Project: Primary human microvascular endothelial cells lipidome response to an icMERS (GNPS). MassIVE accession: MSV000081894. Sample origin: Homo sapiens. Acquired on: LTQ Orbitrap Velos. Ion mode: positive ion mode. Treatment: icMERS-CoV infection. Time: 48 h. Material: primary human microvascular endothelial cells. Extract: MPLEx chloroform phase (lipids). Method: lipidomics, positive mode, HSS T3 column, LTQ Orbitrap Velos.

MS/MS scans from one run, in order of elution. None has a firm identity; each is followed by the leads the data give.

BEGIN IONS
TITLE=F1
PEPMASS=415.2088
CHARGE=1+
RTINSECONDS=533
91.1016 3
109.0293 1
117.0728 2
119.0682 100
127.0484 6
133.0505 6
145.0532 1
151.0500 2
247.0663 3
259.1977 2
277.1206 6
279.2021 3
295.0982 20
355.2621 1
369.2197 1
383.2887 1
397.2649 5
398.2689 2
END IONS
Ion formula probably C24H31O6+. This scan alone may not settle the call. Much of the strong signal is not assigned to this ion.

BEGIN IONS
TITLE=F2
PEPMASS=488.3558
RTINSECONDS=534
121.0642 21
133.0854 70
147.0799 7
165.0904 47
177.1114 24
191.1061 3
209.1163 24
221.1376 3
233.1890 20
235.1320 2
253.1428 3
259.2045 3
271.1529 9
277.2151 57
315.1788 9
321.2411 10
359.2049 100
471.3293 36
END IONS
[M+NH4]+ of C26H46O7, probably CC(C)(C)CC(C)(C)c1ccc(OCCOCCOCCOCCOCCOCCO)cc1. Confidence 0.73.
Assigned peaks: 121.0642 = C8H9O+; 147.0799 = C10H11O+; 165.0904 = C10H13O2+; 209.1163 = C12H17O3+; 233.1890 = C16H25O+ from *CCOc1ccc(C(C)(C)CC(C)(C)C)cc1; 271.1529 = C14H23O5+; 315.1788 = C16H27O6+; 359.2049 = C18H31O7+ from *c1ccc(OCCOCCOCCOCCOCCOCCO)cc1; 471.3293 = C26H47O7+ (loss of NH3)
Chance of each structure for C26H46O7 [M+NH4]+: CC(C)(C)CC(C)(C)c1ccc(OCCOCCOCCOCCOCCOCCO)cc1: 0.73; not listed: 0.27

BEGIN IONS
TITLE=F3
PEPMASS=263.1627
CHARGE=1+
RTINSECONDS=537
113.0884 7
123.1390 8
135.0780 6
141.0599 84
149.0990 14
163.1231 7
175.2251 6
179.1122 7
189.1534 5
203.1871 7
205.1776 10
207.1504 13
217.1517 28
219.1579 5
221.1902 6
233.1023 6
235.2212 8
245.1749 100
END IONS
Ion formula C16H23O3+; adduct and structure open. This scan alone may not settle the call. Much of the strong signal is not assigned to this ion.

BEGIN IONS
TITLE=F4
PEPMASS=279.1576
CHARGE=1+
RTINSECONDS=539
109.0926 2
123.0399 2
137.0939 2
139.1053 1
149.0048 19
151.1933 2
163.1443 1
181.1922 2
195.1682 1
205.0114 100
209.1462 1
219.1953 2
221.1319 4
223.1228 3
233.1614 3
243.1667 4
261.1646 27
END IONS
Ion formula C16H23O4+; adduct and structure open. This scan alone may not settle the call. Much of the strong signal is not assigned to this ion.

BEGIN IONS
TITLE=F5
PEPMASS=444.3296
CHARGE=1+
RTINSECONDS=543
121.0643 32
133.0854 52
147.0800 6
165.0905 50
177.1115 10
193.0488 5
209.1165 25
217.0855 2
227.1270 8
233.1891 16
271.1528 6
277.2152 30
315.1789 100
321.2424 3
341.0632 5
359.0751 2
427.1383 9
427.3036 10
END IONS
[M+NH4]+ of C24H42O6, probably CC(C)(C)CC(C)(C)c1ccc(OCCOCCOCCOCCOCCO)cc1. Confidence 0.71.
Assigned peaks: 121.0643 = C8H9O+; 147.0800 = C10H11O+; 165.0905 = C10H13O2+; 193.0488 = C10H9O4+; 209.1165 = C12H17O3+; 227.1270 = C12H19O4+; 233.1891 = C16H25O+ from *CCOc1ccc(C(C)(C)CC(C)(C)C)cc1; 271.1528 = C14H23O5+; 315.1789 = C16H27O6+ from *c1ccc(OCCOCCOCCOCCOCCO)cc1; 427.3036 = C24H43O6+ (loss of NH3)
Chance of each structure for C24H42O6 [M+NH4]+: CC(C)(C)CC(C)(C)c1ccc(OCCOCCOCCOCCOCCO)cc1: 0.71; CCCCCC(C)(C)c1ccc(OCCOCCOCCOCCOCCO)cc1: 0.04; not listed: 0.25

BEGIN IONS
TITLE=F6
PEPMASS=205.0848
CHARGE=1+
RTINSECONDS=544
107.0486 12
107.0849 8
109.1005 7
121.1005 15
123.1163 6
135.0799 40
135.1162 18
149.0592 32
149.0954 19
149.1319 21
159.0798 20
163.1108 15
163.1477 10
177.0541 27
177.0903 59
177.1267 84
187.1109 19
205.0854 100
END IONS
Ion formula probably C12H13O3+. Confidence 0.71.
Assigned peaks: 107.0486 = C7H7O+ (loss of C5H6O2); 107.0849 = C8H11+ (loss of C4H2O3); 121.1005 = C9H13+ (loss of C3O3); 135.0799 = C9H11O+ (loss of C3H2O2); 149.0592 = C9H9O2+ (loss of C3H4O); 149.0954 = C10H13O+ (loss of C2O2); 159.0798 = C11H11O+ (loss of CH2O2); 177.0541 = C10H9O3+ (loss of C2H4); 177.0903 = C11H13O2+ (loss of CO); 205.0854 = precursor

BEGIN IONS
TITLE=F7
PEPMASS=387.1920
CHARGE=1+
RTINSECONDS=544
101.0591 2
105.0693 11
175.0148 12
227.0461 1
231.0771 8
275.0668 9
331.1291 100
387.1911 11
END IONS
Losses from the precursor: C4H8 to 331.1291. Low-mass fragments fit 105.0693 C8H9+.

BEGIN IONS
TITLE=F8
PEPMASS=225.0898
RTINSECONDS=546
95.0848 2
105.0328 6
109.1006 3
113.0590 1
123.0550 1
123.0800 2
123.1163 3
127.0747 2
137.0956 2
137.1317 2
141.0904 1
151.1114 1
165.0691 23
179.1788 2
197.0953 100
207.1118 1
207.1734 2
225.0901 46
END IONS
[M+H-H2O]+ of C15H14O3; best candidate, uncertain: methyl 2-hydroxy-2,2-diphenylacetate, COC(=O)C(O)(c1ccccc1)c1ccccc1. Confidence 0.68.
Assigned peaks: 105.0328 = C7H5O+; 165.0691 = C13H9+ (loss of C2H4O2); 197.0953 = C14H13O+ (loss of CO); 225.0901 = precursor
Chance of each structure for C15H14O3 [M+H-H2O]+: methyl 2-hydroxy-2,2-diphenylacetate, COC(=O)C(O)(c1ccccc1)c1ccccc1: 0.68; not listed: 0.32

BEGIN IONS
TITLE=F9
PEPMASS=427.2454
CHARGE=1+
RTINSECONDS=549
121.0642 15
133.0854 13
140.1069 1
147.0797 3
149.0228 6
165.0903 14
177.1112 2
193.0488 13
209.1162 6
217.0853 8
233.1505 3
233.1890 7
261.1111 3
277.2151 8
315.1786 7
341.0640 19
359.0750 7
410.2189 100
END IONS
Losses from the precursor: NH3 to 410.2189. Low-mass fragments fit 133.0854 C6H13O3+, 121.0642 C8H9O+.

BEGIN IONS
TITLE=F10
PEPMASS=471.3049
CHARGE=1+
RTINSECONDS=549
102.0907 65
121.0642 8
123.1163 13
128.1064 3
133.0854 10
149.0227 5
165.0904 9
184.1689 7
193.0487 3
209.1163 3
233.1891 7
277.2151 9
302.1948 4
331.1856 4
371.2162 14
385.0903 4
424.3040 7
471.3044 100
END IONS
Low-mass fragments fit 133.0854 C6H13O3+, 123.1163 C9H15+, 121.0642 C8H9O+. Candidate ion formulas, none certain: C24H43N2O7+ 0.12.

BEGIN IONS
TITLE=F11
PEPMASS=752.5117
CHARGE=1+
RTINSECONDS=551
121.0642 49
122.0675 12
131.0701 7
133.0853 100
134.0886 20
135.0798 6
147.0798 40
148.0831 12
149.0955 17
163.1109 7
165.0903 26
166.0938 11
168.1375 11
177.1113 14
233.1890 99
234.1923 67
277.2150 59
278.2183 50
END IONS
[M+NH4]+ of C38H70O13; a weak lead is CCCCCCCCc1ccc(OCCOCCOCCOCCOCCOCCOCCOCCOCCOCCOCCOCCO)cc1 or something close to it. Confidence 0.51.
Assigned peaks: 121.0642 = C8H9O+; 131.0701 = C6H11O3+; 133.0853 = C6H13O3+; 135.0798 = C9H11O+; 147.0798 = C10H11O+; 149.0955 = C10H13O+; 163.1109 = C11H15O+; 165.0903 = C10H13O2+; 168.1375 = C10H18NO+; 177.1113 = C8H17O4+; 233.1890 = C16H25O+; 277.2150 = C18H29O2+
Chance of each structure for C38H70O13 [M+NH4]+: CCCCCCCCc1ccc(OCCOCCOCCOCCOCCOCCOCCOCCOCCOCCOCCOCCO)cc1: 0.17; CC(C)(C)CC(C)(C)c1ccc(OCCOCCOCCOCCOCCOCCOCCOCCOCCOCCOCCOCCO)cc1: 0.17; not listed: 0.66

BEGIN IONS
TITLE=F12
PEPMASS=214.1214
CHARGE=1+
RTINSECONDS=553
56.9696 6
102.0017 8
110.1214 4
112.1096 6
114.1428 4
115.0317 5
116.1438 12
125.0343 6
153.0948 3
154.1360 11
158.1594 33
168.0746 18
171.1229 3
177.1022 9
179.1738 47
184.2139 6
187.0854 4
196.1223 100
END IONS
Ion formula C14H16NO+; adduct and structure open. This scan alone may not settle the call. Much of the strong signal is not assigned to this ion.

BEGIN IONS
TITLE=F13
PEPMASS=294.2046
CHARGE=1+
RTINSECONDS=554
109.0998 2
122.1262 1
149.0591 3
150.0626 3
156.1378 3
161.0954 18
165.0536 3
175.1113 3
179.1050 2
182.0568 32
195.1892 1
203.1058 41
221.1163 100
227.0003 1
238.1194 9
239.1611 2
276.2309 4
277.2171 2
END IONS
Ion C17H28NO3+, likely [M+NH4]+ of C17H24O3; structure open. Confidence 0.80.
Assigned peaks: 161.0954 = C11H13O+; 221.1163 = C13H17O3+ (loss of C4H11N)

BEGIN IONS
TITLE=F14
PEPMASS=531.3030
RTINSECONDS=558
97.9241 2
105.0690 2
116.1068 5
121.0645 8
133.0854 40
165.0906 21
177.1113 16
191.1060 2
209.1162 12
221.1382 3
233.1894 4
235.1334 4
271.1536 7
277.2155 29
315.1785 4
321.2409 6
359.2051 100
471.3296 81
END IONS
Low-mass fragments fit 133.0854 C6H13O3+, 121.0645 C8H9O+. Candidate ion formulas, none certain: C27H48O8P+ 0.14.

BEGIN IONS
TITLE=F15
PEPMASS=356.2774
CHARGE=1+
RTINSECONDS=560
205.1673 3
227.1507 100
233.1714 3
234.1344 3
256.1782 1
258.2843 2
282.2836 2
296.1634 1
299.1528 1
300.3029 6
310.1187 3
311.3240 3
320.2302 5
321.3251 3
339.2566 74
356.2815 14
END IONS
Ion formula C20H38NO4+; adduct and structure open. This scan alone may not settle the call. Confidence 0.98.

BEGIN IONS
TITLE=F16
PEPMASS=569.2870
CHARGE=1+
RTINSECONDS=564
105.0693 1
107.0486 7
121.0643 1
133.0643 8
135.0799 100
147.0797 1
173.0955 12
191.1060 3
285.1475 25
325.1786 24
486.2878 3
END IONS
[M+H]+ of C36H40O6; a weak lead is CC(C)(c1ccc(O)cc1)c1ccc(OCC(O)COc2ccc(C(C)(C)c3ccc(OCC4CO4)cc3)cc2)cc1 or something close to it. Confidence 0.51.
Assigned peaks: 107.0486 = C7H7O+; 133.0643 = C9H9O+; 135.0799 = C9H11O+; 173.0955 = C12H13O+; 285.1475 = C18H21O3+; 325.1786 = C21H25O3+
Chance of each structure for C36H40O6 [M+H]+: CC1(C)c2ccc(cc2)OCC(O)COc2ccc(cc2)C(C)(C)c2ccc(cc2)OCC(O)COc2ccc1cc2: 0.30; CC(C)(c1ccc(O)cc1)c1ccc(OCC(O)COc2ccc(C(C)(C)c3ccc(OCC4CO4)cc3)cc2)cc1: 0.25; not listed: 0.45

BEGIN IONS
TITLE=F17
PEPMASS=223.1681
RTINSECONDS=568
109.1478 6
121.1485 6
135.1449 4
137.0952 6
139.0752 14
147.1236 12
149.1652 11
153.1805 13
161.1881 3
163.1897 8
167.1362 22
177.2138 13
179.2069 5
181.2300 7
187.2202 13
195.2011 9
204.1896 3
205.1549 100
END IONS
Ion formula probably C14H23O2+.

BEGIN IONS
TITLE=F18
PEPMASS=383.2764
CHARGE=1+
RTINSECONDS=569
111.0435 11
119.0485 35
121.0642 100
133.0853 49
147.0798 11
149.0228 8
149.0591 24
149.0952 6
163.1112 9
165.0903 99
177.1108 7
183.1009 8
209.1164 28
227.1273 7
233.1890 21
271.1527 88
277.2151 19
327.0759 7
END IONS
[M+H]+ of C22H38O5, probably Triton X-45(n=4), CC(C)(C)CC(C)(C)c1ccc(OCCOCCOCCOCCO)cc1. Confidence 0.75.
Assigned peaks: 111.0435 = C6H7O2+; 119.0485 = C8H7O+; 121.0642 = C8H9O+; 147.0798 = C10H11O+; 149.0228 = C8H5O3+; 149.0591 = C9H9O2+; 149.0952 = C10H13O+; 163.1112 = C11H15O+; 165.0903 = C10H13O2+; 183.1009 = C10H15O3+; 209.1164 = C12H17O3+; 227.1273 = C12H19O4+; 233.1890 = C16H25O+ from *CCOc1ccc(C(C)(C)CC(C)(C)C)cc1; 271.1527 = C14H23O5+ from *c1ccc(OCCOCCOCCOCCO)cc1; 277.2151 = C18H29O2+ from *CCOCCOc1ccc(C(C)(C)CC(C)(C)C)cc1
Chance of each structure for C22H38O5 [M+H]+: Triton X-45(n=4), CC(C)(C)CC(C)(C)c1ccc(OCCOCCOCCOCCO)cc1: 0.75; not listed: 0.25

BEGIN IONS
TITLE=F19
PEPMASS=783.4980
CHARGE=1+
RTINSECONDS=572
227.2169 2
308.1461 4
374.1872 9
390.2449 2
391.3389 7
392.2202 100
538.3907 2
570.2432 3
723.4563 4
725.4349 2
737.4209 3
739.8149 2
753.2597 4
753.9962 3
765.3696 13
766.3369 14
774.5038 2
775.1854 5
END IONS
Ion formula probably C42H67N6O8+. This ion alone may not settle the call. Confidence 0.73.
Assigned peaks: 374.1872 = C28H24N+; 392.2202 = C25H30NO3+

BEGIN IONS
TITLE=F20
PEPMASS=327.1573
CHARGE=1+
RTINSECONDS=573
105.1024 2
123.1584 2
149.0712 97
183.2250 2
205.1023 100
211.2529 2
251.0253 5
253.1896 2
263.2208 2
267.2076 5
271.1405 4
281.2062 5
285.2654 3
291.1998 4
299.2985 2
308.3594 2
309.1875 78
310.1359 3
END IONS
Ion formula C20H23O4+; adduct and structure open. This scan alone may not settle the call. Much of the strong signal is not assigned to this ion.

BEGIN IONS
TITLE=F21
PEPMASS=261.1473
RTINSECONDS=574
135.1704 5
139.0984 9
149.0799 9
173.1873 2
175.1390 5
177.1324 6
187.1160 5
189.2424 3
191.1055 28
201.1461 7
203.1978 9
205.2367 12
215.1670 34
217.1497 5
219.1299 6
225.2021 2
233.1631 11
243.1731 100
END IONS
Ion formula C16H21O3+; adduct and structure open. This scan alone may not settle the call. Much of the strong signal is not assigned to this ion.

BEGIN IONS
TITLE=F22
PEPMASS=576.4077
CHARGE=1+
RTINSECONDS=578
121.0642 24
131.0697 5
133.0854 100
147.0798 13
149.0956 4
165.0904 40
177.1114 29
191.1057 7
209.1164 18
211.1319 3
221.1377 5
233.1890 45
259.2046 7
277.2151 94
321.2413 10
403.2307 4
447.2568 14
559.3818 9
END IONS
[M+NH4]+ of C30H54O9; best candidate, uncertain: Anapoe-X-114, CC(C)(C)CC(C)(C)c1ccc(OCCOCCOCCOCCOCCOCCOCCOCCO)cc1. Likely class: Benzene and substituted derivatives. Confidence 0.61.
Assigned peaks: 121.0642 = C8H9O+; 131.0697 = C6H11O3+; 133.0854 = C6H13O3+; 147.0798 = C10H11O+; 149.0956 = C10H13O+; 165.0904 = C10H13O2+; 177.1114 = C8H17O4+; 191.1057 = C12H15O2+; 209.1164 = C12H17O3+; 221.1377 = C10H21O5+; 233.1890 = C16H25O+; 259.2046 = C18H27O+; 277.2151 = C18H29O2+; 447.2568 = C22H39O9+; 559.3818 = C30H55O9+ (loss of NH3)
Chance of each structure for C30H54O9 [M+NH4]+: Anapoe-X-114, CC(C)(C)CC(C)(C)c1ccc(OCCOCCOCCOCCOCCOCCOCCOCCO)cc1: 0.61; not listed: 0.39

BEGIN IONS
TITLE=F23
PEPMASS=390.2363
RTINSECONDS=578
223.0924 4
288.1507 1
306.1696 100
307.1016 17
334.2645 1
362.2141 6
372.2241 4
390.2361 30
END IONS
Candidate ion formulas, none certain: C21H32N3O4+ 0.49.

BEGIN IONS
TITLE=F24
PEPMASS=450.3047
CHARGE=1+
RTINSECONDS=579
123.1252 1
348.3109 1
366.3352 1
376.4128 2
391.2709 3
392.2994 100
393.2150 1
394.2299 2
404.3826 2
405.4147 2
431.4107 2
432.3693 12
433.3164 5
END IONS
Candidate ion formulas, none certain: C22H44NO8+ 0.19.

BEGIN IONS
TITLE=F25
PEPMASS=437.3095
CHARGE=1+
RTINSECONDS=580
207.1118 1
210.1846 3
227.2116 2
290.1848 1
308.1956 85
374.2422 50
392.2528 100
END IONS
Ion formula probably C23H41N4O4+. Confidence 0.54.
Assigned peaks: 308.1956 = C16H26N3O3+; 374.2422 = C21H32N3O3+ (loss of C2H9NO); 392.2528 = C21H34N3O4+ (loss of C2H7N)
